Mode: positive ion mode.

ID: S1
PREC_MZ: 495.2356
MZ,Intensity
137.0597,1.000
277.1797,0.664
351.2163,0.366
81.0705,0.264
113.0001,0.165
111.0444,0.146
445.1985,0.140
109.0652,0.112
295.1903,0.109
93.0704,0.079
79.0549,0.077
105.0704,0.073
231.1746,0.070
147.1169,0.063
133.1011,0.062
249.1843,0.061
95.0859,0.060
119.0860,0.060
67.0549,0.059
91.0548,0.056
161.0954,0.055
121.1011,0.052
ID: Low-mass fragments fit 147.1169 C11H15+, 133.1011 C10H13+, 121.1011 C9H13+, 119.0860 C9H11+, 111.0444 C6H7O2+, 109.0652 C7H9O+, 105.0704 C8H9+, 95.0859 C7H11+, 93.0704 C7H9+, 91.0548 C7H7+. Candidate ion formulas, none certain: C22H40O10P+ (score 0.45, explains 83%); C27H36NaO7+ (score 0.29, explains 83%). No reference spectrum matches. CE 27.5.

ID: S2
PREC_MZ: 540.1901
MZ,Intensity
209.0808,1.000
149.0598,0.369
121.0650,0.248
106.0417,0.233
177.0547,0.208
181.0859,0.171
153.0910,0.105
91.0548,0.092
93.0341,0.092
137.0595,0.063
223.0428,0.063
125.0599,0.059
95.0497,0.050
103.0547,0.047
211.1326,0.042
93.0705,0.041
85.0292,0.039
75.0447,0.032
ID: Low-mass fragments fit 125.0599 C7H9O2+, 121.0650 C8H9O+, 93.0341 C6H5O+, 91.0548 C7H7+. Candidate ion formulas, none certain: C25H34NO10S+ (score 0.36, explains 91%); C19H35NNaO15+ (score 0.19, explains 91%). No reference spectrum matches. CE 27.5.

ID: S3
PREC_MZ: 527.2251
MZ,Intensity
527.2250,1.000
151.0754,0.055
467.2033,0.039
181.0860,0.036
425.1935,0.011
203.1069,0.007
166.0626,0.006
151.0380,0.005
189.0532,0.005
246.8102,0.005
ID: Tentatively COc1ccc(CC(COC(C)=O)C(COC(C)=O)Cc2cc(OC)c(OC)c(OC)c2)cc1OC (C27H36O9, [M+Na]+). Likely class: Dibenzylbutane lignans. CE 27.5.
Ranked candidates for C27H36O9 [M+Na]+: COc1ccc(CC(COC(C)=O)C(COC(C)=O)Cc2cc(OC)c(OC)c(OC)c2)cc1OC: 57% | something else: 43%
Peaks: 151.0754: C9H11O2+ | 166.0626: C9H10O3+• | 181.0860: C10H13O3+ | 189.0532: C9H10NaO3+ | 203.1069: C13H15O2+ | 425.1935: C23H30NaO6+ | 467.2033: C25H32NaO7+ | 527.2250: C27H36NaO9+ (precursor)

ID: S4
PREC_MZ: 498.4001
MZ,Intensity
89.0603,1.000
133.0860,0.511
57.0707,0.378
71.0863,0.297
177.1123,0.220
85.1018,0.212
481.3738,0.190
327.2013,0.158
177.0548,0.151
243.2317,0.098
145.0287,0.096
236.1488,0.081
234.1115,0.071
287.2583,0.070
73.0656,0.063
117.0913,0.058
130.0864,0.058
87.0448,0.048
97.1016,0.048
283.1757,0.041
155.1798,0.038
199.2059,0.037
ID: [M+NH4]+ of C25H52O8; a weak lead is CCCCCCCCCCCOCCOCCOCCOCCOCCOCCOCCO or something close to it. CE 27.5.
Ranked candidates for C25H52O8 [M+NH4]+: CCCCCCCCCCCOCCOCCOCCOCCOCCOCCOCCO: 67% | something else: 33%
Peaks: 57.0707: C4H9+ | 71.0863: C5H11+ | 73.0656: C4H9O+ | 85.1018: C6H13+ | 87.0448: C4H7O2+ | 89.0603: C4H9O2+ | 97.1016: C7H13+ | 117.0913: C6H13O2+ | 133.0860: C6H13O3+ | 177.1123: C8H17O4+ | 236.1488: C10H22NO5+ | 243.2317: C15H31O2+ | 283.1757: C12H27O7+ | 327.2013: C14H31O8+ | 481.3738: C25H53O8+

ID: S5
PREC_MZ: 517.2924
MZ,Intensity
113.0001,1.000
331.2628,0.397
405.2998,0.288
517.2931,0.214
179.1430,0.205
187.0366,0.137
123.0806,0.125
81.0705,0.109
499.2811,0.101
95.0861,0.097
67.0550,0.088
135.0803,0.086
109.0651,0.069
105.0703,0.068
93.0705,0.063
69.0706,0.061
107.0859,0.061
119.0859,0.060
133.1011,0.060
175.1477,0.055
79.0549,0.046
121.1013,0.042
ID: Tentative composition C26H46O8P+. CE 27.5.
Peaks: 67.0550: C5H7+ | 69.0706: C5H9+ | 79.0549: C6H7+ | 81.0705: C6H9+ | 93.0705: C7H9+ | 95.0861: C7H11+ | 105.0703: C8H9+ | 107.0859: C8H11+ | 109.0651: C7H9O+ | 113.0001: CH6O4P+ | 119.0859: C9H11+ | 121.1013: C9H13+ | 123.0806: C8H11O+ | 133.1011: C10H13+ | 135.0803: C9H11O+ | 175.1477: C13H19+ | 179.1430: C12H19O+ | 187.0366: C4H12O6P+ | 331.2628: C22H35O2+ | 405.2998: C25H41O4+ | 499.2811: C26H44O7P+ | 517.2931: C26H46O8P+ (precursor)

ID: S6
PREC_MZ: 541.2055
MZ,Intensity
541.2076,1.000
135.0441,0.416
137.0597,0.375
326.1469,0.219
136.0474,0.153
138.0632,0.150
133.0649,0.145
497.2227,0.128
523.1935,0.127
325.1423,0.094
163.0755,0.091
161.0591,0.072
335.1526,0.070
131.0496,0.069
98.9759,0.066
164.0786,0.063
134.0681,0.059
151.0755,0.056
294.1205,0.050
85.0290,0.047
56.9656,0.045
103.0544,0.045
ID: Low-mass fragments fit 151.0755 C9H11O2+, 103.0544 C8H7+, 85.0290 C4H5O2+. No formula scored well. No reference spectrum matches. CE 27.5.

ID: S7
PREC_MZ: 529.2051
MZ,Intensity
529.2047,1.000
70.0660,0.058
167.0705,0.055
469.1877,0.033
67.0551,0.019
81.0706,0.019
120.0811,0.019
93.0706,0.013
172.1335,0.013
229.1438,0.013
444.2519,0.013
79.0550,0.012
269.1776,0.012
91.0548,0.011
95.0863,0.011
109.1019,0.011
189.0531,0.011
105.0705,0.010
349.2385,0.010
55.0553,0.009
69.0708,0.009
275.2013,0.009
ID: Low-mass fragments fit 172.1335 C9H18NO2+, 167.0705 C9H11O3+, 120.0811 C8H10N+, 91.0548 C7H7+. No formula scored well. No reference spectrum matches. CE 27.5.

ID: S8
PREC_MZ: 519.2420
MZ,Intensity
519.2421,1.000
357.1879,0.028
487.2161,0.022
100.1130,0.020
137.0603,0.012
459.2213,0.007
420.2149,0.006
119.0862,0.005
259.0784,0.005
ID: C22H40NaO12+; most likely C22H40O12 as [M+Na]+. No structure assigned. CE 27.5.
Ranked candidates for C22H40O12 [M+Na]+: CCCCCCCCCC(=O)OCC1OC(CO)(OC2OC(OC)C(O)C(O)C2O)C(O)C1O: 6% | COC(=O)CCCCCCCCOC1OC(C)C(O)C(O)C1OC1OC(CO)C(O)C(O)C1O: 4% | something else: 90%
Peaks: 119.0862: C9H11+ | 137.0603: C8H9O2+ | 259.0784: C9H16NaO7+ | 357.1879: C16H30NaO7+ | 459.2213: C20H36NaO10+ | 487.2161: C21H36NaO11+ | 519.2421: C22H40NaO12+ (precursor)

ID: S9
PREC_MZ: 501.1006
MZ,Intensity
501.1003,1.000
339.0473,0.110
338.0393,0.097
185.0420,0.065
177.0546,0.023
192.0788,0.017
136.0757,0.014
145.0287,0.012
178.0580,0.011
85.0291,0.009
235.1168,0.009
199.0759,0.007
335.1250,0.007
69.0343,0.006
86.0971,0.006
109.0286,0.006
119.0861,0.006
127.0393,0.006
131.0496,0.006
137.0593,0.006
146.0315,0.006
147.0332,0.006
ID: [M+Na]+ of C22H22O12; a weak lead is Isorhamnetin-3-O-glucoside, COc1cc(-c2oc3cc(O)cc(O)c3c(=O)c2OC2OC(CO)C(O)C(O)C2O)ccc1O or something close to it. Likely class: Flavonoids. CE 27.5.
Ranked candidates for C22H22O12 [M+Na]+: Isorhamnetin-3-O-glucoside, COc1cc(-c2oc3cc(O)cc(O)c3c(=O)c2OC2OC(CO)C(O)C(O)C2O)ccc1O: 60% | Rhamnetin 3-galactoside, COc1cc(O)c2c(=O)c(OC3OC(CO)C(O)C(O)C3O)c(-c3ccc(O)c(O)c3)oc2c1: 20% | something else: 20%
Peaks: 69.0343: C4H5O+ | 85.0291: C4H5O2+ | 109.0286: C6H5O2+ | 119.0861: C9H11+ | 127.0393: C6H7O3+ | 131.0496: C9H7O+ | 137.0593: C8H9O2+ | 145.0287: C9H5O2+ | 177.0546: C10H9O3+ | 185.0420: C6H10NaO5+ | 192.0788: C11H12O3+• | 199.0759: C13H11O2+ | 335.1250: C19H20NaO4+ | 338.0393: C16H11NaO7+• | 339.0473: C16H12NaO7+ | 501.1003: C22H22NaO12+ (precursor)

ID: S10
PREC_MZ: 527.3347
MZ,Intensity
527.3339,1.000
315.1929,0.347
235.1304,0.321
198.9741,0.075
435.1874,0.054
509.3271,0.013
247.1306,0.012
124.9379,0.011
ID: Tentative composition C30H48NaO6+. CE 27.5.
Peaks: 235.1304: C12H20NaO3+ | 315.1929: C18H28NaO3+ | 527.3339: C30H48NaO6+ (precursor)

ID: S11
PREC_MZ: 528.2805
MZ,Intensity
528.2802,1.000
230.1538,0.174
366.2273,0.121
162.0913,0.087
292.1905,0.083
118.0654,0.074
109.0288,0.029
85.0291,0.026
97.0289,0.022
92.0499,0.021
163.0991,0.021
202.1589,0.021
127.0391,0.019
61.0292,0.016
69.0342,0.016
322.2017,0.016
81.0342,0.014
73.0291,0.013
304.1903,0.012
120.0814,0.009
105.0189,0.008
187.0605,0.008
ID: Tentative composition C26H42NO10+. CE 27.5.
Peaks: 61.0292: C2H5O2+ | 69.0342: C4H5O+ | 73.0291: C3H5O2+ | 81.0342: C5H5O+ | 85.0291: C4H5O2+ | 92.0499: C6H6N+ | 97.0289: C5H5O2+ | 105.0189: C3H5O4+ | 109.0288: C6H5O2+ | 118.0654: C8H8N+ | 120.0814: C8H10N+ | 127.0391: C6H7O3+ | 162.0913: C10H12NO+ | 163.0991: C10H13NO+• | 187.0605: C8H11O5+ | 202.1589: C14H20N+ | 230.1538: C15H20NO+ | 292.1905: C17H26NO3+ | 304.1903: C18H26NO3+ | 322.2017: C18H28NO4+ | 366.2273: C20H32NO5+ | 528.2802: C26H42NO10+ (precursor)

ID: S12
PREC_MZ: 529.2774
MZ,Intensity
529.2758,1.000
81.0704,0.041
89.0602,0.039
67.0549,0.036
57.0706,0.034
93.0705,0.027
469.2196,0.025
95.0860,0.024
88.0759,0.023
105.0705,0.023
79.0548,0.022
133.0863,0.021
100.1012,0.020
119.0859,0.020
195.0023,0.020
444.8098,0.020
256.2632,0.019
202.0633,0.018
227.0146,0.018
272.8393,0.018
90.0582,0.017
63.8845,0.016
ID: Tentative composition C28H42NaO8+. CE 27.5.
Peaks: 57.0706: C4H9+ | 67.0549: C5H7+ | 79.0548: C6H7+ | 81.0704: C6H9+ | 93.0705: C7H9+ | 95.0860: C7H11+ | 105.0705: C8H9+ | 119.0859: C9H11+ | 202.0633: C12H10O3+• | 469.2196: C25H34NaO7+ | 529.2758: C28H42NaO8+ (precursor)

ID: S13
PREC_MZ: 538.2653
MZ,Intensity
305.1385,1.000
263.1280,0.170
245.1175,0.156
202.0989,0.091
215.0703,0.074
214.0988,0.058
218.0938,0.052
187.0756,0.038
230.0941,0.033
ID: C27H40NO10+; most likely C27H36O10 as [M+NH4]+. No structure assigned. CE 27.5.
Ranked candidates for C27H36O10 [M+NH4]+: C=C1C(=O)OC2C1C(OC(=O)C1(C)OC1C)C(OC(=O)C(C)=CC)C1(C)C(OC(C)=O)CCC(C)(O)C21: 14% | something else: 86%
Peaks: 215.0703: C13H11O3+ | 245.1175: C15H17O3+ | 263.1280: C15H19O4+ | 305.1385: C17H21O5+

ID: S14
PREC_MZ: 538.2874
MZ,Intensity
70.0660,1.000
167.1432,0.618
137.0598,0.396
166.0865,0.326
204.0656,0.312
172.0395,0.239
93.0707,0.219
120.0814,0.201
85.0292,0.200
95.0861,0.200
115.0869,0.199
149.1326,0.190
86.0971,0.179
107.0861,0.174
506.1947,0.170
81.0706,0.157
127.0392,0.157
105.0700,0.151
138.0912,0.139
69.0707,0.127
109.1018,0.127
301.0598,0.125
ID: Low-mass fragments fit 167.1432 C11H19O+, 166.0865 C9H12NO2+, 149.1326 C11H17+, 138.0912 C8H12NO+, 137.0598 C8H9O2+, 127.0392 C6H7O3+, 120.0814 C8H10N+, 115.0869 C5H11N2O+, 109.1018 C8H13+, 107.0861 C8H11+, 105.0700 C8H9+, 95.0861 C7H11+. No formula scored well. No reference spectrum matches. CE 27.5.

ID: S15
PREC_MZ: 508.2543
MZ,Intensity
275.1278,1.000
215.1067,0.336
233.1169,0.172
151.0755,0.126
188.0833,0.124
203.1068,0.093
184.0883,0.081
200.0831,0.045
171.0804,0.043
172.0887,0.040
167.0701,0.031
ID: C26H38NO9+; most likely C26H34O9 as [M+NH4]+. No structure assigned. CE 27.5.
Ranked candidates for C26H34O9 [M+NH4]+: COc1cc(C2c3cc(OC)c(OC)cc3CC(CO)C2COC2OCC(O)CC2O)ccc1O: 10% | C=C1CC2OC2C2(CCC3C(C(OC(C)=O)C(C=C(C)C)OC(C)=O)=COC(OC(C)=O)C13)CO2: 6% | COC(=O)C1C2CC(C1C(=O)OC)C1(CCCC3(CC4CC3C(C(=O)OC)C4C(=O)OC)C1=O)C2: 4% | something else: 80%
Peaks: 151.0755: C9H11O2+ | 171.0804: C12H11O+ | 188.0833: C12H12O2+• | 203.1068: C13H15O2+ | 215.1067: C14H15O2+ | 233.1169: C14H17O3+ | 275.1278: C16H19O4+

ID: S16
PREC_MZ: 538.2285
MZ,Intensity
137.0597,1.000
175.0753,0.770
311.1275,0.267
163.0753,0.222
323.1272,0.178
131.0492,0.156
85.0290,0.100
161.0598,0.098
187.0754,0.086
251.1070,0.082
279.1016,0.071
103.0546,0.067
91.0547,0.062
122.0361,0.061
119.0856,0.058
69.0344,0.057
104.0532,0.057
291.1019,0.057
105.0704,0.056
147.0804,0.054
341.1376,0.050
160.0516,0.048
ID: [M+NH4]+ of C26H32O11; a weak lead is COc1cc(C2Oc3c(OC)cc(C=CCO)cc3C2COC2OC(CO)C(O)C(O)C2O)ccc1O or something close to it. Likely class: 2-arylbenzofuran flavonoids. CE 27.5.
Ranked candidates for C26H32O11 [M+NH4]+: Dehydrodiconiferyl alcohol 4-O-beta-D-glucopyranoside, COc1cc(C2Oc3c(OC)cc(C=CCO)cc3C2CO)ccc1OC1OC(CO)C(O)C(O)C1O: 30% | COc1cc(C2Oc3c(OC)cc(C=CCO)cc3C2COC2OC(CO)C(O)C(O)C2O)ccc1O: 5% | COc1cc(C2Oc3c(OC)cc(C=CCOC4OC(CO)C(O)C(O)C4O)cc3C2CO)ccc1O: 5% | something else: 60%
Peaks: 69.0344: C4H5O+ | 85.0290: C4H5O2+ | 91.0547: C7H7+ | 103.0546: C8H7+ | 105.0704: C8H9+ | 119.0856: C9H11+ | 131.0492: C9H7O+ | 137.0597: C8H9O2+ | 147.0804: C10H11O+ | 161.0598: C10H9O2+ | 163.0753: C10H11O2+ | 175.0753: C11H11O2+ | 187.0754: C12H11O2+ | 251.1070: C17H15O2+ | 279.1016: C18H15O3+ | 291.1019: C19H15O3+ | 311.1275: C19H19O4+

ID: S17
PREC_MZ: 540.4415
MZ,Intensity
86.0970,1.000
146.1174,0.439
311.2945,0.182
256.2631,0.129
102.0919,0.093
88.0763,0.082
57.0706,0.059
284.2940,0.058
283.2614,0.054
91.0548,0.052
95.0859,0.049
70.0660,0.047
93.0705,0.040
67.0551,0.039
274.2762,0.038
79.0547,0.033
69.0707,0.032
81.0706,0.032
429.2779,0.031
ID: Candidate ion formulas, none certain: C35H58NO3+ (score 0.83, explains 64%). Top candidate: [M+H]+ of C35H57NO3. If C35H58NO3+: assigned ions: 311.2945 C20H39O2+, 256.2631 C16H34NO+, 146.1174 C7H16NO2+, 102.0919 C5H12NO+, 95.0859 C7H11+, 93.0705 C7H9+, 91.0548 C7H7+, 88.0763 C4H10NO+, 86.0970 C5H12N+, 70.0660 C4H8N+, 57.0706 C4H9+. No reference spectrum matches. CE 27.5.

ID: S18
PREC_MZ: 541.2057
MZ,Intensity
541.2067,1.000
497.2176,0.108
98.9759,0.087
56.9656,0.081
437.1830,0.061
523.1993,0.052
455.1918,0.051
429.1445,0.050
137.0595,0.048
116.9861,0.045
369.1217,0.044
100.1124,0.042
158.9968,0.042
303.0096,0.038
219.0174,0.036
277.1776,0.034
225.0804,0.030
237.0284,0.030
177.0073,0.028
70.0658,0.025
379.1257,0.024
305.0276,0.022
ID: Neutral losses: CO2 to 497.2176. Low-mass fragments fit 100.1124 C6H14N+. No formula scored well. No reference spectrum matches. CE 27.5.

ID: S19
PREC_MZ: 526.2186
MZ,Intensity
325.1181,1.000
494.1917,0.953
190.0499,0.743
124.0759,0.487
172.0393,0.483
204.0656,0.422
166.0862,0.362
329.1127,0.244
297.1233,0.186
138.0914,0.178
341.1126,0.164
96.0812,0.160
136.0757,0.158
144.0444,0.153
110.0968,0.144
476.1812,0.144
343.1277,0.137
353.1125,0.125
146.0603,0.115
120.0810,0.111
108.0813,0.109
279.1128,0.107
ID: C27H32N3O8+; most likely C27H31N3O8 as [M+H]+. No structure assigned. CE 27.5.
Peaks: 96.0812: C6H10N+ | 108.0813: C7H10N+ | 110.0968: C7H12N+ | 120.0810: C8H10N+ | 124.0759: C7H10NO+ | 136.0757: C8H10NO+ | 138.0914: C8H12NO+ | 144.0444: C9H6NO+ | 146.0603: C9H8NO+ | 166.0862: C9H12NO2+ | 172.0393: C10H6NO2+ | 190.0499: C10H8NO3+ | 204.0656: C11H10NO3+ | 279.1128: C17H15N2O2+ | 297.1233: C17H17N2O3+ | 325.1181: C18H17N2O4+ | 329.1127: C17H17N2O5+ | 341.1126: C18H17N2O5+ | 476.1812: C26H26N3O6+ | 494.1917: C26H28N3O7+

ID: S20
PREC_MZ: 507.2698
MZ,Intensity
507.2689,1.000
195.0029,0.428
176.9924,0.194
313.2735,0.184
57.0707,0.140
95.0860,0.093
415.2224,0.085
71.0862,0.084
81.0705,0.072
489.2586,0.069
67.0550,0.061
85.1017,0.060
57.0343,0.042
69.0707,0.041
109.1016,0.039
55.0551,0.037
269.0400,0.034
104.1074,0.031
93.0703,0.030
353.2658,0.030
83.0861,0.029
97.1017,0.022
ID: Probably LPG 16:0, C22H45O9P, as [M+Na]+. CE 27.5.
Peaks: 55.0551: C4H7+ | 57.0343: C3H5O+ | 57.0707: C4H9+ | 67.0550: C5H7+ | 69.0707: C5H9+ | 71.0862: C5H11+ | 81.0705: C6H9+ | 83.0861: C6H11+ | 85.1017: C6H13+ | 93.0703: C7H9+ | 95.0860: C7H11+ | 97.1017: C7H13+ | 109.1016: C8H13+ | 176.9924: C3H7NaO5P+ | 195.0029: C3H9NaO6P+ | 269.0400: C6H15NaO8P+ | 313.2735: C19H37O3+ | 353.2658: C19H38NaO4+ | 415.2224: C19H37NaO6P+ | 489.2586: C22H43NaO8P+ | 507.2689: C22H45NaO9P+ (precursor)

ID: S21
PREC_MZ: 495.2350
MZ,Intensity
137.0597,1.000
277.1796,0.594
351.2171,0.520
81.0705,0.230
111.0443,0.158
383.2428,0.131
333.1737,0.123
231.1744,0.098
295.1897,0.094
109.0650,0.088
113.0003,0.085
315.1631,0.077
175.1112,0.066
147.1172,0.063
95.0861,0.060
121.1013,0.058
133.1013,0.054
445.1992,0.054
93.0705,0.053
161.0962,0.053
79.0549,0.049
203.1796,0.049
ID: Low-mass fragments fit 147.1172 C11H15+, 133.1013 C10H13+, 121.1013 C9H13+, 111.0443 C6H7O2+, 109.0650 C7H9O+, 95.0861 C7H11+, 93.0705 C7H9+. No formula scored well. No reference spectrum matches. CE 27.5.

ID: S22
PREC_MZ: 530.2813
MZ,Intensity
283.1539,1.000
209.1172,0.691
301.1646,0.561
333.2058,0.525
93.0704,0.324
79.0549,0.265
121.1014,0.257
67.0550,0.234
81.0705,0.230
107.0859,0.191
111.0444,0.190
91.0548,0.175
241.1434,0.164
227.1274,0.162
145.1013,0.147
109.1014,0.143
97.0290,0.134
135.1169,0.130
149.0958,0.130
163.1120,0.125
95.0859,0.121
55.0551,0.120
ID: C22H44NO13+; most likely C22H40O13 as [M+NH4]+. No structure assigned. CE 27.5.
Peaks: 55.0551: C4H7+ | 67.0550: C5H7+ | 79.0549: C6H7+ | 81.0705: C6H9+ | 91.0548: C7H7+ | 93.0704: C7H9+ | 95.0859: C7H11+ | 97.0290: C5H5O2+ | 107.0859: C8H11+ | 109.1014: C8H13+ | 111.0444: C6H7O2+ | 121.1014: C9H13+ | 135.1169: C10H15+ | 145.1013: C11H13+ | 149.0958: C10H13O+ | 163.1120: C11H15O+ | 209.1172: C12H17O3+ | 227.1274: C12H19O4+ | 241.1434: C13H21O4+ | 283.1539: C15H23O5+ | 333.2058: C20H29O4+

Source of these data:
Study organism: Rostellularia procumbens
MS platform: Q Exactive
Project: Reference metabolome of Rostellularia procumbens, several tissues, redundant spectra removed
